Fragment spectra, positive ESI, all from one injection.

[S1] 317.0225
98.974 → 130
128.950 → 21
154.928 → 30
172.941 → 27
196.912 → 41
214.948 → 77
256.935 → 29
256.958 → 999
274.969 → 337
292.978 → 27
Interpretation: Reads as inorganic or metal-containing ion. Confidence 0.80. It comes off at 0.2 min.

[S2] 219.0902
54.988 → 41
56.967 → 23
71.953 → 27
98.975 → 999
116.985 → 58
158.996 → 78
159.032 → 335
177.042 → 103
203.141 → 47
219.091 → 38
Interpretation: Reads as metal adduct ion. Confidence 0.71. It comes off at 0.2 min.

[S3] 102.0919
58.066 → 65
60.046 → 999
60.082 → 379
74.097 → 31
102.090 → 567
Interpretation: Tentative composition C5H12NO+. It comes off at 0.3 min.

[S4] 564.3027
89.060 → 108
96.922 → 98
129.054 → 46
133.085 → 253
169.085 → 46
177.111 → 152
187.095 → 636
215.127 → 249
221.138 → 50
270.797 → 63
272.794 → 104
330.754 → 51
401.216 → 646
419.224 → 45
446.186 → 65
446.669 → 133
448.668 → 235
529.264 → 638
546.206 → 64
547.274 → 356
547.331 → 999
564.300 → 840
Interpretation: Mass differences fit NH3 to 547.274, H2O + NH3 to 529.264. Small ions: 89.060 C4H9O2+. It comes off at 0.4 min.

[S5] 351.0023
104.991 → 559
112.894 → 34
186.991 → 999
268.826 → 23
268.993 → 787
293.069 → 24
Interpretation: Likely salt cluster ion: C8H12O8Na5+. Confidence 0.88. It comes off at 0.4 min.

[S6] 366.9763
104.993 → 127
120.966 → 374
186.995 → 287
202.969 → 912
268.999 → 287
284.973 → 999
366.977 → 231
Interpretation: Reads as inorganic or metal-containing ion. Confidence 0.80. It comes off at 0.4 min.

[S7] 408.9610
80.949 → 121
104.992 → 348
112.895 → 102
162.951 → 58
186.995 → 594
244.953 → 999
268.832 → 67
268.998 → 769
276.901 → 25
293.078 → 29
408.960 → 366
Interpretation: Likely salt cluster ion: C8H12O8ClNa6+. Confidence 0.92. It comes off at 0.4 min.

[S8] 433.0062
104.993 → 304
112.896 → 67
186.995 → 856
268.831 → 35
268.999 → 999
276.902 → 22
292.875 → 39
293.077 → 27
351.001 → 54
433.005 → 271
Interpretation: Likely salt cluster ion: C10H15O10Na6+. Confidence 0.83. It comes off at 0.4 min.

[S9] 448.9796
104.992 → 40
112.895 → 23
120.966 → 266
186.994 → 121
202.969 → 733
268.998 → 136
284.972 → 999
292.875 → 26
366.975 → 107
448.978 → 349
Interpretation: Reads as inorganic or metal-containing ion. Confidence 0.80. It comes off at 0.4 min.

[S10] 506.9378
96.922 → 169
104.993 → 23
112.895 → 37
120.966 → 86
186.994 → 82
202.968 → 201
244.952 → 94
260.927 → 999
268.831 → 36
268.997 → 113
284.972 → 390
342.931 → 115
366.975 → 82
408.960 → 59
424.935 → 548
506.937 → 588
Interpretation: Reads as inorganic or metal-containing ion. Confidence 0.80. It comes off at 0.4 min.

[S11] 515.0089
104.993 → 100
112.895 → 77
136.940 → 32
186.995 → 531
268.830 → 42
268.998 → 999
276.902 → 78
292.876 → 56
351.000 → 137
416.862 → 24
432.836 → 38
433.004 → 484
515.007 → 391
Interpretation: Likely salt cluster ion: C12H18O12Na7+. Confidence 0.92. It comes off at 0.4 min.

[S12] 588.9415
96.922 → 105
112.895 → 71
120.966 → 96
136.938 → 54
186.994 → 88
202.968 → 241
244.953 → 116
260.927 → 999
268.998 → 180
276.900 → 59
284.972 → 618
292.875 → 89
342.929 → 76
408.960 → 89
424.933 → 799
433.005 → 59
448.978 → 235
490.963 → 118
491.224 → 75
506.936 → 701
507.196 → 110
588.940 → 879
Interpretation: Reads as inorganic or metal-containing ion. Confidence 0.80. It comes off at 0.4 min.

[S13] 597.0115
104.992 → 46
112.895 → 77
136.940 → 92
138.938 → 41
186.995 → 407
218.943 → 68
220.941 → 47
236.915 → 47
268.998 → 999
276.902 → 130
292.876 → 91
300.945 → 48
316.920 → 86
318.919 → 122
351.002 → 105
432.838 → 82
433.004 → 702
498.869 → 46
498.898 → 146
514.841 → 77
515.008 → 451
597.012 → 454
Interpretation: Likely salt cluster ion: C14H21O14Na8+. Confidence 0.87. It comes off at 0.4 min.

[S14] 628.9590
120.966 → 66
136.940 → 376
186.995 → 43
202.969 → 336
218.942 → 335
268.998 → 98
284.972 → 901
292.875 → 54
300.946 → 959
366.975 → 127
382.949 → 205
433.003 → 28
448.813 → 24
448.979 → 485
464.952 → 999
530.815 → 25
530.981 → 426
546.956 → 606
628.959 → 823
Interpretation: Reads as inorganic or metal-containing ion. Confidence 0.80. It comes off at 0.4 min.

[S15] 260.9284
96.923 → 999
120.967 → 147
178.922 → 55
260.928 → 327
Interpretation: Reads as inorganic or metal-containing ion. Confidence 0.80. It comes off at 0.4 min.

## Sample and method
Preparation in this study: Serum lipid extraction.
Study design: Serum lipidomics of patients with secondary progressive multiple sclerosis (SPMS) compared with benign multiple sclerosis (BMS). The aim is to find lipid biomarkers that distinguish SPMS from BMS. Pooled plasma, lipid standards and experiment pool runs serve as controls.
Run type: pooled QC
Method: LC-QTOF positive mode
Title: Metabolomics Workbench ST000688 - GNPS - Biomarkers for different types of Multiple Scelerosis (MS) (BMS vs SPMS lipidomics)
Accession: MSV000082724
